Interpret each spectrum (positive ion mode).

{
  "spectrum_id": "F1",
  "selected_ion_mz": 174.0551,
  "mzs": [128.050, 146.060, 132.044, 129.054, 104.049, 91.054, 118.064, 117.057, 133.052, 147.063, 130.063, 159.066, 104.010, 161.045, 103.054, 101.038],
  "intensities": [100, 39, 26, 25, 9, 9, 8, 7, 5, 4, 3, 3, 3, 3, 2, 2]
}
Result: Tentatively (2-oxo-2,3-dihydro-1H-indol-3-yl)acetic acid, O=C(O)CC1C(O)=Nc2ccccc21 (C10H9NO3, [M+H-H2O]+). Another ion of the same compound would help confirm this. It comes off at 191 s.
Annotated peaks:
  91.054 = C7H7+ (loss of C3HNO2)
  128.050 = C9H6N+ (loss of CH2O2)
  132.044 = C8H6NO+ (loss of C2H2O)
  146.060 = C9H8NO+ (loss of CO)

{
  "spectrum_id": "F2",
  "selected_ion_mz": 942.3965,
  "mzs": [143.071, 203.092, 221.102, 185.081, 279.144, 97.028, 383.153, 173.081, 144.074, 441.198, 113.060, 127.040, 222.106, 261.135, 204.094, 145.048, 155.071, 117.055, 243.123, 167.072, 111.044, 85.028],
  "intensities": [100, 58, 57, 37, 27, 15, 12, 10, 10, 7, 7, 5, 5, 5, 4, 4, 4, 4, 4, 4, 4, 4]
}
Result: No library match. Formula: undetermined. Fragments with one fitting formula: 143.071 C7H11O3+, 127.040 C6H7O3+, 113.060 C6H9O2+. It comes off at 198 s.

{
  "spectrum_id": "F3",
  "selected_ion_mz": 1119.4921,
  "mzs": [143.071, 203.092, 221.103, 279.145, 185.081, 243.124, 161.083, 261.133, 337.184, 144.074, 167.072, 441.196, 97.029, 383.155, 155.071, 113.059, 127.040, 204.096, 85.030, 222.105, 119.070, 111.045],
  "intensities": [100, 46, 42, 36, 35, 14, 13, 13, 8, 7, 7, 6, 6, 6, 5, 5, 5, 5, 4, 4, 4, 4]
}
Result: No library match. Formula: undetermined. Fragments with one fitting formula: 155.071 C8H11O3+, 143.071 C7H11O3+, 97.029 C5H5O2+. It comes off at 199 s.

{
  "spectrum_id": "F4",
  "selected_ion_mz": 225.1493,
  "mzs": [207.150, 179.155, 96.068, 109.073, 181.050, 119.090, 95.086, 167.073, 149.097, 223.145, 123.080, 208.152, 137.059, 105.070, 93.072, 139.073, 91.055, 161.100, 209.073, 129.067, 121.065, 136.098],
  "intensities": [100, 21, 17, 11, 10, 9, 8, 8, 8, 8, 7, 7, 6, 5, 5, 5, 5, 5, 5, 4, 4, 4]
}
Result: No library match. Formula: undetermined. Fragments with one fitting formula: 105.070 C8H9+, 95.086 C7H11+. It comes off at 201 s.

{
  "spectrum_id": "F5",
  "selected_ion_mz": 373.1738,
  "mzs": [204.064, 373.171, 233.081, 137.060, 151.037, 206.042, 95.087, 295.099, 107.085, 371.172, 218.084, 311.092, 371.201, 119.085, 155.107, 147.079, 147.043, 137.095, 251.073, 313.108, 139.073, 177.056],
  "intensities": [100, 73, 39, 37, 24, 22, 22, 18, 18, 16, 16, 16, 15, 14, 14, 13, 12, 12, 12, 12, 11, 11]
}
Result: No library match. Formula: undetermined. Fragments with one fitting formula: 155.107 C9H15O2+, 119.085 C9H11+. It comes off at 274 s.

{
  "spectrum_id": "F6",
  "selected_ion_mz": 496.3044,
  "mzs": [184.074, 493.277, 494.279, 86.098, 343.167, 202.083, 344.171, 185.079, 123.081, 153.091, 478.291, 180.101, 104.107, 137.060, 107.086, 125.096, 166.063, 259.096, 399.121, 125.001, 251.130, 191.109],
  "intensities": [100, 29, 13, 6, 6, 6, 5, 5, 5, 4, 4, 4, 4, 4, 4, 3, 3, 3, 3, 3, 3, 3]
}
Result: C23H47NO8P+; most likely C23H46NO8P as [M+H]+. No structure assigned. Likely class: Glycerophospholipids. It comes off at 279 s.
Annotated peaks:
  123.081 = C8H11O+
  153.091 = C9H13O2+
  184.074 = C5H15NO4P+
  202.083 = C5H17NO5P+

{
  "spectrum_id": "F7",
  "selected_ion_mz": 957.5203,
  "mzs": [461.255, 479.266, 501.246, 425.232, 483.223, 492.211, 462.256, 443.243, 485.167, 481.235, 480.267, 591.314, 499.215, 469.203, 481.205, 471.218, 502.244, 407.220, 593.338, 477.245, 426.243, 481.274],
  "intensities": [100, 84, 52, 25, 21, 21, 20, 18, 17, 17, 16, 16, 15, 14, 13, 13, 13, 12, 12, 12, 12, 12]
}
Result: Tentative composition C52H77O16+. This scan alone may not settle the call. It comes off at 291 s.
Annotated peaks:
  425.232 = C26H33O5+
  426.243 = C26H34O5+•
  443.243 = C26H35O6+
  461.255 = C26H37O7+
  469.203 = C30H29O5+
  471.218 = C30H31O5+
  477.245 = C33H33O3+
  479.266 = C26H39O8+
  481.274 = C33H37O3+
  483.223 = C24H35O10+
  485.167 = C22H29O12+
  492.211 = C36H28O2+•
  593.338 = C25H53O15+

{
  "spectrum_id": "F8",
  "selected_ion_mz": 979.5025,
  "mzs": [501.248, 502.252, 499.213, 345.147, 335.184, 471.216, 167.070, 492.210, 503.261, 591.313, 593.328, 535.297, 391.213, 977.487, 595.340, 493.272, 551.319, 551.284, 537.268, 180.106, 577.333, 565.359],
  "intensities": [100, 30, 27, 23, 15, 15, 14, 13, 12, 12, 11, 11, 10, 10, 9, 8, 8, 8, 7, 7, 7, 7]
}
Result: Tentative composition C52H76NaO16+. Another ion of the same compound would help confirm this. It comes off at 291 s.
Annotated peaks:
  335.184 = C17H28NaO5+
  345.147 = C21H22NaO3+
  391.213 = C22H31O6+
  492.210 = C36H28O2+•
  493.272 = C32H38NaO3+
  499.213 = C31H31O6+
  577.333 = C30H50NaO9+
  591.313 = C30H48NaO10+
  593.328 = C37H46NaO5+
  595.340 = C37H48NaO5+

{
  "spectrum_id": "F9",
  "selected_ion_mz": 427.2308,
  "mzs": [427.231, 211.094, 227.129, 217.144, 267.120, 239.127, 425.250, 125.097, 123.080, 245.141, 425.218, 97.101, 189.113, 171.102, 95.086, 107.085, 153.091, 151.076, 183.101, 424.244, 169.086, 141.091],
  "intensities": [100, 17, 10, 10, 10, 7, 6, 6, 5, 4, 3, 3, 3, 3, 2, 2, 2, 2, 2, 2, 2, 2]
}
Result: Tentative composition C20H36NaO8+. It comes off at 313 s.
Annotated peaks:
  95.086 = C7H11+
  97.101 = C7H13+
  107.085 = C8H11+
  123.080 = C8H11O+
  125.097 = C8H13O+
  141.091 = C8H13O2+
  151.076 = C9H11O2+
  153.091 = C9H13O2+
  169.086 = C9H13O3+
  171.102 = C9H15O3+
  183.101 = C10H15O3+
  189.113 = C9H17O4+
  211.094 = C9H16NaO4+
  217.144 = C11H21O4+
  227.129 = C12H19O4+
  239.127 = C11H20NaO4+
  267.120 = C12H20NaO5+
  427.231 = C20H36NaO8+ precursor

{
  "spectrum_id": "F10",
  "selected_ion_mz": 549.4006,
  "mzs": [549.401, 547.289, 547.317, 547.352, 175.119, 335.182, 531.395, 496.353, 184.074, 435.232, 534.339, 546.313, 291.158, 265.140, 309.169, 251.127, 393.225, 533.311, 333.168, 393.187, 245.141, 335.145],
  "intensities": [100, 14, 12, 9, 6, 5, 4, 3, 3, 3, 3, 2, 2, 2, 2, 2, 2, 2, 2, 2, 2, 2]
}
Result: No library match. Formula: undetermined. It comes off at 321 s.

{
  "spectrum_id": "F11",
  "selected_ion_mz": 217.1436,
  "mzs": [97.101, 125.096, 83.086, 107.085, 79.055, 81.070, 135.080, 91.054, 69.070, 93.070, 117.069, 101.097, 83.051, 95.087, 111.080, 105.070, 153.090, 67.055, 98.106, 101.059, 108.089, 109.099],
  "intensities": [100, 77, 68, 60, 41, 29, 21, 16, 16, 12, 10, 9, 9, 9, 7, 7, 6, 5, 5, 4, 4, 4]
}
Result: Tentatively the lipid MG 8:0;O (C11H22O5, [M+H-H2O]+). It comes off at 323 s.
Annotated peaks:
  67.055 = C5H7+
  69.070 = C5H9+
  79.055 = C6H7+
  81.070 = C6H9+
  83.086 = C6H11+
  91.054 = C7H7+
  93.070 = C7H9+
  95.087 = C7H11+
  97.101 = C7H13+
  101.097 = C6H13O+
  105.070 = C8H9+
  107.085 = C8H11+
  117.069 = C9H9+
  125.096 = C8H13O+ (loss of C3H8O3)
  135.080 = C9H11O+ (loss of C2H10O3)

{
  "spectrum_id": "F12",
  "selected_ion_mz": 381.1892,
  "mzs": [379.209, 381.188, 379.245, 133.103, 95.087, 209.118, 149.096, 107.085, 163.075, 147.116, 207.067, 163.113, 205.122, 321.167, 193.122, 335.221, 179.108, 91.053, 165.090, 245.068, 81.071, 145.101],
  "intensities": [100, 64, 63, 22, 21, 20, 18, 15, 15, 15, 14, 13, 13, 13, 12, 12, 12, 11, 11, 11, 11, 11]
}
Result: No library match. Formula: undetermined. Precursor loses C2H4O2 to 321.167. Fragments with one fitting formula: 149.096 C10H13O+, 147.116 C11H15+, 145.101 C11H13+, 107.085 C8H11+, 81.071 C6H9+. It comes off at 346 s.

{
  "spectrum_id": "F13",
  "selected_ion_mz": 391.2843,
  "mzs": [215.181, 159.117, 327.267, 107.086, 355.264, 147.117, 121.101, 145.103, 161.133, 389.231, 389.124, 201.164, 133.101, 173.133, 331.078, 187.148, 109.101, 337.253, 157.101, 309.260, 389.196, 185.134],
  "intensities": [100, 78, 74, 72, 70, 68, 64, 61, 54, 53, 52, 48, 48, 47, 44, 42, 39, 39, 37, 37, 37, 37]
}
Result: Ion formula C24H39O4+; adduct and structure open. Likely class: Steroids and steroid derivatives. It comes off at 357 s.
Annotated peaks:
  107.086 = C8H11+
  109.101 = C8H13+
  121.101 = C9H13+
  133.101 = C10H13+
  147.117 = C11H15+
  157.101 = C12H13+
  159.117 = C12H15+
  161.133 = C12H17+
  173.133 = C13H17+
  185.134 = C14H17+
  187.148 = C14H19+
  201.164 = C15H21+
  309.260 = C23H33+ (loss of CH6O4)
  337.253 = C24H33O+ (loss of 3 H2O)
  355.264 = C24H35O2+ (loss of 2 H2O)

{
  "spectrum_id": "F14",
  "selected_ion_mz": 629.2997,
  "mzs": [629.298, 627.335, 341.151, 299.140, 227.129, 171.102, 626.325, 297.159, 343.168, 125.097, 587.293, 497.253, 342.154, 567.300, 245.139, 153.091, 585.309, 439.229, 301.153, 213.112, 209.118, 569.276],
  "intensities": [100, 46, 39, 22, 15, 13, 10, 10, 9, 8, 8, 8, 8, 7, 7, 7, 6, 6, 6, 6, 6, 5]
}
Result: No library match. Formula: undetermined. Precursor loses CO2 to 585.309. Fragments with one fitting formula: 125.097 C8H13O+. It comes off at 364 s.

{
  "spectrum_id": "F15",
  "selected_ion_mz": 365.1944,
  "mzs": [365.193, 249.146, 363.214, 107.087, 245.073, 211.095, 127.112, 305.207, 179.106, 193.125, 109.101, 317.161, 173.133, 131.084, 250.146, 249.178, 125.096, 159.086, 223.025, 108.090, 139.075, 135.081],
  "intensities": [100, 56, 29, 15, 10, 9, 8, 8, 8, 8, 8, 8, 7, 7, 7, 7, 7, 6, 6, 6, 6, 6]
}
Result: Tentative composition C18H30NaO6+. It comes off at 390 s.
Annotated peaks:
  107.087 = C8H11+
  109.101 = C8H13+
  125.096 = C8H13O+
  127.112 = C8H15O+
  135.081 = C9H11O+
  139.075 = C8H11O2+
  173.133 = C13H17+
  179.106 = C11H15O2+
  211.095 = C9H16NaO4+
  249.146 = C13H22NaO3+
  365.193 = C18H30NaO6+ precursor

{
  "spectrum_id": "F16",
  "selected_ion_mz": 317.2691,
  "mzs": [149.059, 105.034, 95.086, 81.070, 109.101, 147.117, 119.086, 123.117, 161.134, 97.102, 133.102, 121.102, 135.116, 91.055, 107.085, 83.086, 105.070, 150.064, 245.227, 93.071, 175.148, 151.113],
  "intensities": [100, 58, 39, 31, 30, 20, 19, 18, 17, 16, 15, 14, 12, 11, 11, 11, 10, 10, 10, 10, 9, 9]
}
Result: Ion formula C18H37O4+; adduct and structure open. It comes off at 400 s.
Annotated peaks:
  81.070 = C6H9+
  83.086 = C6H11+
  95.086 = C7H11+
  97.102 = C7H13+
  105.070 = C8H9+
  107.085 = C8H11+
  109.101 = C8H13+
  119.086 = C9H11+
  123.117 = C9H15+
  133.102 = C10H13+
  135.116 = C10H15+
  147.117 = C11H15+
  245.227 = C18H29+ (loss of H8O4)

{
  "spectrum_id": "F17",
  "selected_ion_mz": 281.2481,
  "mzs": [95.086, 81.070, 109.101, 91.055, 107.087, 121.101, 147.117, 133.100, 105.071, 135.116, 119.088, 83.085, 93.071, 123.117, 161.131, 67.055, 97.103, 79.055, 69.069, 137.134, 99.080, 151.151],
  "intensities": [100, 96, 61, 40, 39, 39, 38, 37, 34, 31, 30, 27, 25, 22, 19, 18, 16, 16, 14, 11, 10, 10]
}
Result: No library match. Formula candidates: C18H33O2+ (score 0.48, explains 46%). Fragments with one fitting formula: 123.117 C9H15+, 109.101 C8H13+, 95.086 C7H11+, 81.070 C6H9+, 79.055 C6H7+, 67.055 C5H7+. It comes off at 406 s.

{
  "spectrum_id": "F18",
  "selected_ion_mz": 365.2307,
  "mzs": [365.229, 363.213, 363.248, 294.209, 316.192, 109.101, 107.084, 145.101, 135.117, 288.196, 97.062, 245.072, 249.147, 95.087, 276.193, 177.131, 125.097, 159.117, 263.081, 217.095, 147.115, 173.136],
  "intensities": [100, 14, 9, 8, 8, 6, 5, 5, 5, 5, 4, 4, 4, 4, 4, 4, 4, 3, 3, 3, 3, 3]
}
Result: Tentative composition C19H34NaO5+. It comes off at 409 s.

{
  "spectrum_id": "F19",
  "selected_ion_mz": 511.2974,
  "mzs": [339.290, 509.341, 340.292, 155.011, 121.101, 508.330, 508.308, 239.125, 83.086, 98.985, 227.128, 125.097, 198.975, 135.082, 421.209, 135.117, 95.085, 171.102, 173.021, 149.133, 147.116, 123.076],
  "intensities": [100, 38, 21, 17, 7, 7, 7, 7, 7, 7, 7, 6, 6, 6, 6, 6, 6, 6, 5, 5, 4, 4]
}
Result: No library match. Formula: undetermined. Fragments with one fitting formula: 135.117 C10H15+, 125.097 C8H13O+, 121.101 C9H13+, 95.085 C7H11+, 83.086 C6H11+. It comes off at 447 s.

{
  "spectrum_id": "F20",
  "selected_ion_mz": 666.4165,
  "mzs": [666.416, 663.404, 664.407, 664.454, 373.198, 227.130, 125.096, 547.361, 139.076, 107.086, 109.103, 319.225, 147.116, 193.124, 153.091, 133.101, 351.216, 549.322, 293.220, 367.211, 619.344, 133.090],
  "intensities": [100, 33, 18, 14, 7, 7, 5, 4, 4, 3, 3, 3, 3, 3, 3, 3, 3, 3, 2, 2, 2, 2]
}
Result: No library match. Formula: undetermined. Fragments with one fitting formula: 139.076 C8H11O2+, 133.101 C10H13+, 107.086 C8H11+. It comes off at 458 s.

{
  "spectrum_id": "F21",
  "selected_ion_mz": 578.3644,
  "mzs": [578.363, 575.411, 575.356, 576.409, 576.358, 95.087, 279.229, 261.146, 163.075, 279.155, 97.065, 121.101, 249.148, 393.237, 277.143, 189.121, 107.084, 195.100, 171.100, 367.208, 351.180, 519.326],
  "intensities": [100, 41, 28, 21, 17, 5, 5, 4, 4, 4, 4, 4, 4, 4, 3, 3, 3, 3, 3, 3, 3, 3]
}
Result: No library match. Formula: undetermined. Fragments with one fitting formula: 121.101 C9H13+, 97.065 C6H9O+. It comes off at 461 s.

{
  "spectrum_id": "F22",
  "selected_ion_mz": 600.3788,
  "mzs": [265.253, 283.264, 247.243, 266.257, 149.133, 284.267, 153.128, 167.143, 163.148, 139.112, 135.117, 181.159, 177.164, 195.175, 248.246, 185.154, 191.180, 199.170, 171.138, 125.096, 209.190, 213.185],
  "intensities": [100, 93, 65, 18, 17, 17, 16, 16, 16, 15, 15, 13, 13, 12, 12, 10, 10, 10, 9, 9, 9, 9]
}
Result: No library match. Formula: undetermined. Fragments with one fitting formula: 171.138 C10H19O2+, 167.143 C11H19O+, 163.148 C12H19+, 153.128 C10H17O+, 149.133 C11H17+, 139.112 C9H15O+, 135.117 C10H15+, 125.096 C8H13O+. It comes off at 462 s.

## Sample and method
Species: Homo sapiens
Instrument: maXis
Study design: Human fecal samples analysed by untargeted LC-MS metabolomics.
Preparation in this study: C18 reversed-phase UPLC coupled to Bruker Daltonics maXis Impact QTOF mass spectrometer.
Material: feces
Method: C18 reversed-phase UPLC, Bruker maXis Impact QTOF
Title: ONR - Human- QTOF
Tags: human, fecal
Repository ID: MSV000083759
